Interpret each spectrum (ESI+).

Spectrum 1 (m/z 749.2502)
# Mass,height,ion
149.0609,8,C9H9O2+
167.0685,7,C9H11O3+
177.0551,15,C10H9O3+
195.0654,100,C10H11O4+
196.0695,10,
213.0751,67,C10H13O5+
214.0772,6,
357.1214,4,C16H21O9+
-> Tentative composition C32H45O20+. It comes off at 1.1 min.
Possible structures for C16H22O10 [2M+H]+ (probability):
Swertiamarin, C=CC1C(OC2OC(CO)C(O)C(O)C2O)OC=C2C(=O)OCCC21O (30%)
CC1CC(=O)C2(O)C(C=O)=COC(OC3OC(CO)C(O)C(O)C3O)C12 (in silico) (8%)
something else (62%)

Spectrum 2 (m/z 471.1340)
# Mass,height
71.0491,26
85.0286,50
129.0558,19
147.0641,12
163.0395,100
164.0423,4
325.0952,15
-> Likely metal adduct ion. It comes off at 6.0 min.

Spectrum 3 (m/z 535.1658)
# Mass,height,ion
125.0312,4,
127.0405,5,C6H7O3+
143.0997,5,
149.0942,6,C10H13O+
163.0431,14,
177.0560,100,C10H9O3+
178.0595,12,
179.0700,18,C10H11O3+
181.0495,6,C9H9O4+
197.0851,5,
201.0431,5,
206.0316,4,
245.0931,4,C18H13O+
287.0560,8,C15H11O6+
321.0644,4,C8H17O13+
321.1485,8,C21H21O3+
339.0915,5,C12H19O11+ (loss of C10H12O4)
-> Ion C22H31O15+, likely [M+H]+ of C22H30O15; structure open. It comes off at 6.6 min.
Possible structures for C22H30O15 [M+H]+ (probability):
COc1ccc(C=CC(=O)OCC2OC(OCC(O)C(O)C(O)C(O)C(=O)O)C(O)C(O)C2O)cc1O (in silico) (13%)
something else (87%)

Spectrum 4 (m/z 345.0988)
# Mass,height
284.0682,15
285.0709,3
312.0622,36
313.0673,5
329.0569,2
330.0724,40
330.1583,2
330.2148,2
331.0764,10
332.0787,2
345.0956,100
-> Likely Eupatorin, COc1ccc(-c2cc(=O)c3c(O)c(OC)c(OC)cc3o2)cc1O or a close isomer (C18H16O7, [M+H]+). This scan alone may not settle the call. It comes off at 11.2 min.
Possible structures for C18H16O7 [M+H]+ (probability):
Cirsilineol, COc1cc(-c2cc(=O)c3c(O)c(OC)c(OC)cc3o2)ccc1O (30%)
Eupatorin, COc1ccc(-c2cc(=O)c3c(O)c(OC)c(OC)cc3o2)cc1O (17%)
something else (53%)

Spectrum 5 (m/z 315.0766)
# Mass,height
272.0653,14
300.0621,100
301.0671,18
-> Likely metal adduct ion. It comes off at 12.2 min.

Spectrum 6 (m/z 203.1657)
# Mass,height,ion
67.0532,23,C5H7+ (loss of C6H16O3)
79.0534,21,C6H7+ (loss of C5H16O3)
81.0696,25,C6H9+ (loss of C5H14O3)
91.0546,49,C7H7+ (loss of C4H16O3)
92.0619,9,
93.0683,25,C7H9+ (loss of C4H14O3)
95.0879,14,
105.0693,100,C8H9+ (loss of C3H14O3)
106.0762,9,
107.0842,13,C8H11+ (loss of C3H12O3)
109.1011,16,C8H13+ (loss of C3H10O3)
117.0701,11,
119.0863,59,C9H11+ (loss of C2H12O3)
120.0880,10,
121.1002,12,C9H13+ (loss of C2H10O3)
133.1007,33,C10H13+ (loss of CH10O3)
134.1016,9,
145.1010,14,
147.1181,42,
148.1155,9,
160.1249,9,
161.1338,17,
-> The ion is C11H23O3+. This scan alone may not settle the call. It comes off at 15.9 min.

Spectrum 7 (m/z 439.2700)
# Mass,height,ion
81.0683,13,C6H9+
91.0546,29,C7H7+
95.0863,29,C7H11+
105.0756,14,
109.1005,24,C8H13+
119.0869,16,C9H11+
131.0846,33,C10H11+
133.1044,20,
135.1147,12,
137.0590,15,C8H9O2+
145.0994,100,C11H13+
146.1016,13,
147.1194,13,
159.1177,37,C12H15+
173.1341,54,C13H17+
175.1126,12,C12H15O+
179.1084,12,C11H15O2+
187.1479,19,C14H19+
201.1622,24,C15H21+
257.2252,44,C19H29+ (loss of C5H10O7)
285.2190,31,C20H29O+ (loss of C4H10O6)
394.2755,12,
-> Tentative composition C24H39O7+. This spectrum alone may not be enough to confirm it. It comes off at 17.1 min.

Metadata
Species: Eremophila battii
Acquired on: micrOTOF-Q II
Material: leaf extract
Setting: eremean
Phylogenetic clade: h12
Title: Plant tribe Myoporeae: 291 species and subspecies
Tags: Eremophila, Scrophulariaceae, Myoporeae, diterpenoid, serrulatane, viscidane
